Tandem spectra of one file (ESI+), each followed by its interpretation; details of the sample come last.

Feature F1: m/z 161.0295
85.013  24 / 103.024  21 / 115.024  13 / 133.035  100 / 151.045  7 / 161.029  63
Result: Probably not a sample metabolite as such: magnesium adduct ion, MgC4H9O5+. Estimated probability 0.59. It comes off at 1.2 min.

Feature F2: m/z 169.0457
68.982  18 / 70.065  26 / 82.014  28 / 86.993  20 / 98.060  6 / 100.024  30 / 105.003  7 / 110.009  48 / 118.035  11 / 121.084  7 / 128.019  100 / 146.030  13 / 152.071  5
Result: Formula: undetermined. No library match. It comes off at 1.0 min.

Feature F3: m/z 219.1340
55.055  7 <C4H7+> / 56.050  7 <C3H6N+> / 60.045  100 <C2H6NO+> / 72.081  76 <C4H10N+> / 74.060  23 <C3H8NO+> / 84.044  7 <C4H6NO+> / 86.096  86 <C5H12N+> / 120.081  7 <C8H10N+> / 132.102  60 <C6H14NO2+> / 134.999  6 / 162.994  7 / 172.978  7 / 173.128  36 <C8H17N2O2+> / 190.989  14 / 200.973  25 / 201.078  15 / 201.123  9 <C9H17N2O3+> / 219.134  24 <precursor>
Result: Ion C9H19N2O4+, likely [M+H]+ of C9H18N2O4; structure open. Class: Carboxylic acids and derivatives. Estimated probability 0.97. It comes off at 1.2 min.
Chance of each structure for C9H18N2O4 [M+H]+: Serylleucine, CC(C)CC(NC(=O)C(N)CO)C(=O)O, p=0.30; Ser-Ile, CCC(C)C(NC(=O)C(N)CO)C(=O)O, p=0.13; none of these, p=0.57

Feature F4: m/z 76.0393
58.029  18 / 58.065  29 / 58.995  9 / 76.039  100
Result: Ion C2H6NO2+, likely [M+H]+ of C2H5NO2; structure open. It comes off at 1.0 min.

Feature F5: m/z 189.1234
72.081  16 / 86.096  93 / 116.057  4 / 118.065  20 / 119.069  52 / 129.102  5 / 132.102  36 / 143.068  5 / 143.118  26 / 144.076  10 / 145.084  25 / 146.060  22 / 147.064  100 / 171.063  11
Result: Composition C8H17N2O3+; not identified further. It comes off at 1.1 min.

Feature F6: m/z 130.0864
56.050  4 <C3H6N+> / 84.044  100 <C4H6NO+> / 84.081  31 <C5H10N+> / 130.086  8 <precursor>
Result: Tentatively Pipecolic acid, O=C(O)C1CCCCN1 (C6H11NO2, [M+H]+). Estimated probability 0.69. It comes off at 1.1 min.
Chance of each structure for C6H11NO2 [M+H]+: Pipecolic acid, O=C(O)C1CCCCN1, p=0.69; none of these, p=0.31

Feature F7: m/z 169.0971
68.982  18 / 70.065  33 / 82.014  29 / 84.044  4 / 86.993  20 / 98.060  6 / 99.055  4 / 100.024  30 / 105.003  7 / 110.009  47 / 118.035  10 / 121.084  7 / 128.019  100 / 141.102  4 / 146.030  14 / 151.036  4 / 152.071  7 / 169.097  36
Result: Composition C8H13N2O2+; not identified further. This scan alone may not settle the call. Much of the strong signal is not assigned to this ion. It comes off at 1.2 min.

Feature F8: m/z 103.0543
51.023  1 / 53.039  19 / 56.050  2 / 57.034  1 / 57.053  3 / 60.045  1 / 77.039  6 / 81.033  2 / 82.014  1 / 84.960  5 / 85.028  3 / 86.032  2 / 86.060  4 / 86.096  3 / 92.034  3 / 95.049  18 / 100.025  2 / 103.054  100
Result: Fragments with one fitting formula: 77.039 C6H5+, 51.023 C4H3+. Formula: undetermined. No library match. It comes off at 1.0 min.

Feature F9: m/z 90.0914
56.965  23 / 70.065  7 / 72.081  100 <C4H10N+> / 90.091  45 <precursor>
Result: [M+H]+ of C4H11NO; a weak lead is Dimethylethanolamine, CN(C)CCO or something close to it. Class: Organonitrogen compounds. Estimated probability 0.51. It comes off at 1.0 min.
Chance of each structure for C4H11NO [M+H]+: Dimethylethanolamine, CN(C)CCO, p=0.49; none of these, p=0.51

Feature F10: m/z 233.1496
56.050  17 <C3H6N+> / 72.081  9 <C4H10N+> / 74.060  100 <C3H8NO+> / 86.096  60 <C5H12N+> / 132.102  20 <C6H14NO2+> / 187.144  15 <C9H19N2O2+> / 215.139  6 <C10H19N2O3+> / 233.150  19 <precursor>
Result: Ion C10H21N2O4+, likely [M+H]+ of C10H20N2O4; structure open. Estimated probability 0.99. It comes off at 1.1 min.
Chance of each structure for C10H20N2O4 [M+H]+: Threonylleucine, CC(C)CC(NC(=O)C(N)C(C)O)C(=O)O, p=0.30; Thr-Ile, CCC(C)C(NC(=O)C(N)C(C)O)C(=O)O, p=0.10; none of these, p=0.60

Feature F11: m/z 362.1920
69.070  7 <C5H9+> / 70.065  7 <C4H8N+> / 74.060  6 <C3H8NO+> / 84.044  15 <C4H6NO+> / 86.096  100 <C5H12N+> / 88.039  6 <C3H6NO2+> / 102.055  12 <C4H8NO2+> / 120.066  12 <C4H10NO3+> / 132.102  4 <C6H14NO2+> / 185.056  5 <C7H9N2O4+> / 213.087  7 <C9H13N2O4+> / 215.139  23 <C10H19N2O3+> / 231.098  12 <C9H15N2O5+> / 243.134  30 <C11H19N2O4+> / 344.182  5 <C15H26N3O6+>
Result: [M+H]+ of C15H27N3O7; a weak lead is Ile-Glu-Thr, CCC(C)C(N)C(=O)NC(CCC(=O)O)C(=O)NC(C(=O)O)C(C)O or something close to it. Estimated probability 0.52. It comes off at 1.1 min.
Chance of each structure for C15H27N3O7 [M+H]+: Ile-Glu-Thr, CCC(C)C(N)C(=O)NC(CCC(=O)O)C(=O)NC(C(=O)O)C(C)O, p=0.42; Leu-Glu-Thr, CC(C)CC(N)C(=O)NC(CCC(=O)O)C(=O)NC(C(=O)O)C(C)O, p=0.07; none of these, p=0.51

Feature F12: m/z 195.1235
70.065  100 <C4H8N+> / 82.014  19 / 84.044  42 <C4H6NO+> / 84.081  69 <C5H10N+> / 86.096  37 <C5H12N+> / 98.060  36 <C5H8NO+> / 100.024  30 / 109.959  17 / 112.087  11 <C5H10N3+> / 125.071  28 <C6H9N2O+> / 129.102  21 <C6H13N2O+> / 130.086  16 / 131.002  12 / 136.112  15 / 149.012  12 / 149.107  12 / 154.035  13 / 172.045  16
Result: Ion formula probably C9H15N4O+. May be an in-source fragment. Estimated probability 0.72. It comes off at 1.2 min.

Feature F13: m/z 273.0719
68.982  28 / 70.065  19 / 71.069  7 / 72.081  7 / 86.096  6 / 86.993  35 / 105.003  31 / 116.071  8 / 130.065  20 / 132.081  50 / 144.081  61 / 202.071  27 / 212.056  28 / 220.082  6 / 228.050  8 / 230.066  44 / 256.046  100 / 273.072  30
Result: Mass differences fit NH3 to 256.046, HNCO to 230.066. Tentative formulas, best first: C10H13N2O7+ 0.75; C11H17N2O2S2+ 0.23. If right, neutral C10H12N2O7, [M+H]+. Under C10H13N2O7+: main product ions: 256.046 C10H10NO7+, 230.066 C9H12NO6+, 228.050 C9H10NO6+, 212.056 C9H10NO5+, 202.071 C8H12NO5+, 132.081 C9H10N+, 130.065 C9H8N+, 116.071 C5H10NO2+, 72.081 C4H10N+, 70.065 C4H8N+. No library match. It comes off at 1.0 min.

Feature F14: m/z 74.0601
56.050  98 <C3H6N+> / 57.034  40 <C3H5O+> / 62.024  6 / 71.029  16 / 71.530  4 / 74.060  100 <precursor>
Result: Composition C3H8NO+; not identified further. May be an in-source fragment. Estimated probability 1.00. It comes off at 1.1 min.

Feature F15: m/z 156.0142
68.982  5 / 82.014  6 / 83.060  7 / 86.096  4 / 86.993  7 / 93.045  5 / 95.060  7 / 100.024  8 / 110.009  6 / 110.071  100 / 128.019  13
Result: Probably not a sample metabolite as such: magnesium adduct ion, MgC4H6NO4+. Estimated probability 0.60. It comes off at 1.1 min.

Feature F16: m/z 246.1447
72.081  15 <C4H10N+> / 84.081  11 <C5H10N+> / 86.096  100 <C5H12N+> / 87.055  22 <C3H7N2O+> / 115.050  12 <C4H7N2O2+> / 129.102  4 <C6H13N2O+> / 132.102  47 <C6H14NO2+> / 143.118  17 <C7H15N2O+> / 189.123  11 <C8H17N2O3+>
Result: [M+H]+ of C10H19N3O4; a weak lead is Gly-Gly-Leu, CC(C)CC(NC(=O)CNC(=O)CN)C(=O)O or something close to it. Estimated probability 0.60. It comes off at 1.1 min.
Chance of each structure for C10H19N3O4 [M+H]+: Gly-Gly-Leu, CC(C)CC(NC(=O)CNC(=O)CN)C(=O)O, p=0.60; Gly-Gly-Ile, CCC(C)C(NC(=O)CNC(=O)CN)C(=O)O, p=0.04; none of these, p=0.36

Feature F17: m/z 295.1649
69.070  8 <C5H9+> / 84.044  15 <C4H6NO+> / 86.096  68 <C5H12N+> / 103.054  5 <C8H7+> / 120.081  100 <C8H10N+> / 148.060  7 <C5H10NO4+> / 166.086  8 <C9H12NO2+> / 182.081  5 <C9H12NO3+> / 231.113  4 <C13H15N2O2+> / 277.117  7
Result: Ion C15H23N2O4+, likely [M+H]+ of C15H22N2O4; structure open. Class: Carboxylic acids and derivatives. Estimated probability 0.84. It comes off at 1.1 min.

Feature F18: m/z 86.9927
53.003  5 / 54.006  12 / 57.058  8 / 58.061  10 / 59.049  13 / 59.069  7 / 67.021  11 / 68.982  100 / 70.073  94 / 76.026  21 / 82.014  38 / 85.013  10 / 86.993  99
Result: Mass differences fit H2O to 68.982. Formula: undetermined. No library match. It comes off at 1.0 min.

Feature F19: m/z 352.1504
70.065  8 <C4H8N+> / 72.081  13 <C4H10N+> / 84.044  17 <C4H6NO+> / 86.096  15 <C5H12N+> / 102.055  10 <C4H8NO2+> / 110.071  10 <C5H8N3+> / 120.081  100 <C8H10N+> / 121.028  6 <C7H5O2+> / 136.076  16 <C8H10NO+> / 141.066  8 <C6H9N2O2+> / 148.061  7 <C5H10NO4+> / 159.077  7 <C6H11N2O3+> / 166.086  8 <C9H12NO2+> / 177.102  12 <C10H13N2O+> / 187.072  9 <C7H11N2O4+> / 223.108  5 <C11H15N2O3+> / 249.123  6 <C13H17N2O3+> / 274.093  9
Result: Ion C16H22N3O6+, likely [M+H]+ of C16H21N3O6; structure open. Estimated probability 0.98. It comes off at 1.1 min.
Chance of each structure for C16H21N3O6 [M+H]+: Gly-Phe-Glu, NCC(=O)NC(Cc1ccccc1)C(=O)NC(CCC(=O)O)C(=O)O, p=0.07; Phe-Glu-Gly, NC(Cc1ccccc1)C(=O)NC(CCC(=O)O)C(=O)NCC(=O)O, p=0.04; none of these, p=0.89

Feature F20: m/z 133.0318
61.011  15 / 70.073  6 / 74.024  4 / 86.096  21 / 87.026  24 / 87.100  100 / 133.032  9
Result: Mass differences fit CH2O2 to 87.026. Formula: undetermined. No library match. It comes off at 0.9 min.

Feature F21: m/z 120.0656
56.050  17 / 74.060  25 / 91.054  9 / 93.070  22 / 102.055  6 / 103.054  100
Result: Ion C4H10NO3+, likely [M+H]+ of C4H9NO3; structure open. It comes off at 1.0 min.

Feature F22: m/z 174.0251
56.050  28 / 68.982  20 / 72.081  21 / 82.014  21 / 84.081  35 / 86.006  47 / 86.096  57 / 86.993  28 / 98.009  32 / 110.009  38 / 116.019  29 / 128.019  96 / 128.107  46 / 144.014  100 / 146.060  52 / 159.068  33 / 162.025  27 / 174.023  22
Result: Mass differences fit CH2O to 144.014, CH2O2 to 128.019, CH2O2 + H2O to 110.009. Formula: undetermined. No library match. It comes off at 1.2 min.

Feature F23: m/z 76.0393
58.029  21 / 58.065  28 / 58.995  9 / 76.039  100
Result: Ion C2H6NO2+, likely [M+H]+ of C2H5NO2; structure open. It comes off at 1.2 min.

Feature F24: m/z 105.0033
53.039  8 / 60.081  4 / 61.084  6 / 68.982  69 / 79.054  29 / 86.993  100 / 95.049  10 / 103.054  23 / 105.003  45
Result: Mass differences fit H2O to 86.993, 2 H2O to 68.982. Formula: undetermined. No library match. It comes off at 1.0 min.

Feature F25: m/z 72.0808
53.039  4 / 55.055  100 <C4H7+> / 56.050  4 <C3H6N+> / 57.058  28 / 72.081  85 <precursor>
Result: Composition C4H10N+; not identified further. May be an in-source fragment. Estimated probability 1.00. It comes off at 1.1 min.

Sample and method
Source: Mus musculus
MS platform: Q Exactive
This injection: treatment: uninfected control; method: C8 reverse phase, positive mode, Q Exactive ddMS2; time: 89 days post infection; material: small intestine contents
Study: Mice GIMap Small-Intestine Positive
Repository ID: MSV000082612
